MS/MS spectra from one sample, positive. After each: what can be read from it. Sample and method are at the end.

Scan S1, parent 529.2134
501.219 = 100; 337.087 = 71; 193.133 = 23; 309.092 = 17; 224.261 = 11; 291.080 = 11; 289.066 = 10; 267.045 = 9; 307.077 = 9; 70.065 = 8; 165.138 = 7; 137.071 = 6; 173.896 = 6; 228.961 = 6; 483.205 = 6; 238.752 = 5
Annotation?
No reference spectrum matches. Formula: undetermined. Precursor loses CO to 501.219. Small ions: 70.065 C4H8N+. tR 109 s.

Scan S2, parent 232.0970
232.096 = 100 "precursor"; 119.050 = 30 "C8H7O+"; 204.101 = 27; 214.085 = 26; 176.106 = 21 "C11H14NO+ (loss of C2O2)"; 174.127 = 20; 69.034 = 18 "C4H5O+"; 186.091 = 18; 136.075 = 17 "C8H10NO+ (loss of C5H4O2)"; 134.060 = 17 "C8H8NO+ (loss of C5H6O2)"; 114.055 = 14 "C5H8NO2+"; 107.049 = 14 "C7H7O+"; 162.055 = 14 "C9H8NO2+ (loss of C4H6O)"; 222.997 = 11; 190.086 = 10; 120.044 = 8 "C7H6NO+"; 214.048 = 7; 106.129 = 6
What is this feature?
Best ion formula, uncertain: C13H14NO3+. This ion alone may not settle the call. tR 121 s.

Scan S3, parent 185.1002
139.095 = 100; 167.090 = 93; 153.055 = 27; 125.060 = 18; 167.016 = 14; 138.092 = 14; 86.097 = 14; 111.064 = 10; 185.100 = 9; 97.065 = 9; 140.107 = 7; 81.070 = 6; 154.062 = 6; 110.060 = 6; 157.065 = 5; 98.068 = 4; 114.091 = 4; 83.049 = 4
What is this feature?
The ion is C9H14NO3+. The selected precursor is its M+1 isotope peak. tR 124 s.

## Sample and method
Listed for the study as a whole: Botrytis cinerea, Bacillus subtilis
MS platform: Q Exactive HF
Method: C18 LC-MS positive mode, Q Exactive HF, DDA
Study: Botrytis-Bacillus - Interaction
